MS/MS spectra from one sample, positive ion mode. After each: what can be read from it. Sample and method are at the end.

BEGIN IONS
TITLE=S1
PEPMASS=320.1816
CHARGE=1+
61.040 3
72.081 5 C4H10N+
74.061 2
84.045 30 C4H6NO+
85.029 3
86.097 85 C5H12N+
87.100 5
88.040 3
102.055 10 C4H8NO2+
128.071 3
130.050 31 C5H8NO3+
132.102 100 C6H14NO2+
133.105 4
148.061 7 C5H10NO4+
156.029 3
166.050 3
171.077 3
172.060 6 C7H10NO4+
174.040 8 C6H8NO5+
176.038 6
187.144 6 C9H19N2O2+
190.071 8 C7H12NO5+
194.045 15
212.055 20
222.040 5
240.050 14
258.061 14
276.071 7
END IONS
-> Likely formula C13H22N2O6 ([M+NH4]+, ion C13H26N3O6+). Confidence 0.89. Observed at 23 s.

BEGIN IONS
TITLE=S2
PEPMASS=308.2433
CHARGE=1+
71.050 13 C4H7O+
84.045 17
85.065 9 C5H9O+
91.888 8
93.070 11 C7H9+
99.044 12 C5H7O2+
109.102 17 C8H13+
120.081 10
121.101 10 C9H13+
123.081 15 C8H11O+
125.096 8 C8H13O+
127.076 11 C7H11O2+
127.112 32 C8H15O+
130.050 16
130.057 7
133.101 12 C10H13+
149.133 8 C11H17+
151.112 31 C10H15O+
162.022 9
169.086 7 C9H13O3+
173.132 13
191.143 24 C13H19O+
209.154 100 C13H21O2+ (C2H13NO3 lost)
210.157 19
227.164 65 C13H23O3+ (C2H11NO2 lost)
228.168 15
267.883 17
297.711 7
END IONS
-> Likely formula C15H30O5 ([M+NH4]+, ion C15H34NO5+). Confidence 0.74. Observed at 68 s.

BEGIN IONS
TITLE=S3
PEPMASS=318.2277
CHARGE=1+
74.097 24 C4H12N+
85.065 16 C5H9O+
95.050 31 C6H7O+
97.065 21 C6H9O+
99.044 60 C5H7O2+
101.060 18 C5H9O2+
109.065 31 C7H9O+
111.081 19 C7H11O+
121.101 31 C9H13+
122.027 18
123.081 36 C8H11O+
127.076 16 C7H11O2+
130.123 25 C7H16NO+
137.096 23 C9H13O+
153.091 28 C9H13O2+
155.107 36 C9H15O2+
167.107 21 C10H15O2+
183.102 32
185.118 19 C10H17O3+
207.101 20
219.138 20 C14H19O2+ (C2H13NO3 lost)
237.148 36 C14H21O3+ (C2H11NO2 lost)
242.112 30
247.132 31
255.160 16 C14H23O4+ (C2H9NO lost)
265.143 100
266.147 18
283.154 55
END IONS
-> Ion formula probably C16H32NO5+. A better scan would help confirm this. Confidence 0.74. Observed at 160 s.

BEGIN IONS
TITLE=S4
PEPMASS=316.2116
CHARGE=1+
71.050 13 C4H7O+
74.097 10
81.071 7 C6H9+
95.050 7 C6H7O+
107.086 10 C8H11+
109.065 8 C7H9O+
109.101 10 C8H13+
123.081 8 C8H11O+
127.112 55 C8H15O+
128.115 8
131.086 9 C10H11+
137.096 9 C9H13O+
151.111 10 C10H15O+
155.107 48 C9H15O2+
156.110 8
165.091 11 C10H13O2+
177.091 29
183.101 9 C10H15O3+
195.102 32
217.158 7 C15H21O+ (CH9NO4 lost)
221.153 13 C14H21O2+ (C2H9NO3 lost)
235.170 8 C15H23O2+ (CH7NO3 lost)
245.154 45 C16H21O2+ (H9NO3 lost)
263.164 52 C16H23O3+ (2 H2O + NH3 lost)
264.168 8
281.174 100
282.178 19
283.190 7
END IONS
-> Likely formula C16H26O5 ([M+NH4]+, ion C16H30NO5+). Confidence 0.96. Observed at 215 s.

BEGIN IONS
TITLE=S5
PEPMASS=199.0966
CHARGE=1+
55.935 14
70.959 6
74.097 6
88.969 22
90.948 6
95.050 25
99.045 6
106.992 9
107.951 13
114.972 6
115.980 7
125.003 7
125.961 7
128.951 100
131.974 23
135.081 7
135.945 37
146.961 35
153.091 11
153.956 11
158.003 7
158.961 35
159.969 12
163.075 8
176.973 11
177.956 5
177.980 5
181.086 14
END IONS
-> The ion is C10H15O4+. A better scan would help confirm this. Much of the strong signal is not assigned to this ion. Observed at 86 s.

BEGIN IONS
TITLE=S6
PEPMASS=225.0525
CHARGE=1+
69.034 18 C4H5O+
71.050 29 C4H7O+
81.071 30 C6H9+
85.029 68 C4H5O2+
93.070 40 C7H9+
95.050 17 C6H7O+
95.086 23 C7H11+
99.045 37 C5H7O2+
99.081 29 C6H11O+
107.086 24 C8H11+
109.065 19 C7H9O+
109.102 41
111.081 26 C7H11O+
119.086 18
121.102 43
123.081 100 C8H11O+
123.117 92
133.101 40
135.081 27 C9H11O+ (H3KO3 lost)
149.096 38
149.133 20
151.112 42
167.070 44 C9H11O3+ (H3KO lost)
167.143 21
173.133 18
191.143 28
207.138 36
209.154 37
END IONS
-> Likely formula C9H14O4 ([M+K]+, ion C9H14KO4+). This ion alone may not settle the call. Confidence 0.76. Observed at 136 s.

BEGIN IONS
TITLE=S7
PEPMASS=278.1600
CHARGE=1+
69.034 14 C4H5O+
81.034 19 C5H5O+
85.029 18 C4H5O2+
86.061 18
87.045 31 C4H7O2+
89.060 16 C4H9O2+
95.050 18 C6H7O+
97.065 39 C6H9O+
98.985 81
99.045 15 C5H7O2+
107.086 14 C8H11+
109.029 67 C6H5O2+
111.081 15 C7H11O+
120.081 30
127.039 100 C6H7O3+
137.046 32 C4H9O5+
139.075 67 C8H11O2+
149.023 25 C8H5O3+
157.086 26 C8H13O3+
167.107 14 C10H15O2+
195.102 31 C11H15O3+ (CH9NO3 lost)
215.912 16
216.087 15 C9H14NO5+ (C3H10O lost)
219.057 39
225.016 28
234.113 27
235.108 34
243.026 14
END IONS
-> Ion formula probably C12H24NO6+. The call may need more than this one scan. Confidence 0.61. Observed at 38 s.

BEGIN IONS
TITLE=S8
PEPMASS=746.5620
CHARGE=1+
57.071 37 C4H9+
69.071 4
71.086 33 C5H11+
72.090 2
73.065 8 C4H9O+
83.086 2
85.102 22 C6H13+
87.045 13 C4H7O2+
89.060 100 C4H9O2+
90.064 4
97.102 2
99.117 3
111.117 2
117.091 8 C6H13O2+
131.070 4
133.086 58 C6H13O3+
134.089 4
161.117 2
177.112 11 C8H17O4+
184.074 3
221.139 2
END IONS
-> Likely formula C37H76O13 ([M+NH4]+, ion C37H80NO13+). Confidence 0.75. Observed at 358 s.
Structure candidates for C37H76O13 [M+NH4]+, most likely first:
  CCCCCCCCCCCCCOCCOCCOCCOCCOCCOCCOCCOCCOCCOCCOCCOCCO (0.37)
  CC(C)CCCCCCCCCCOCCOCCOCCOCCOCCOCCOCCOCCOCCOCCOCCOCCO (0.04)
  none of these (0.59)

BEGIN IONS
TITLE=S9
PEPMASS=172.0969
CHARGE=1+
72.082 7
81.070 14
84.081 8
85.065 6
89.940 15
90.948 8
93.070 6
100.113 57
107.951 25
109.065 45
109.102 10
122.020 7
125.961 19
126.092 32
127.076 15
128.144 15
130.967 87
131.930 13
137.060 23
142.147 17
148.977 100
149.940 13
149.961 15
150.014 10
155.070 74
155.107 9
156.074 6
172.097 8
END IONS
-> The ion is C8H14NO3+. Much of the strong signal is not assigned to this ion. Observed at 55 s.

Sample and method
Organism or sample type: Homo sapiens
Instrument: Q Exactive
Study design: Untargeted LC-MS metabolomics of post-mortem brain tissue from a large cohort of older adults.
Run details: material: brain tissue
Data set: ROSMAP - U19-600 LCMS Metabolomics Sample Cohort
Keywords: brain
Accession: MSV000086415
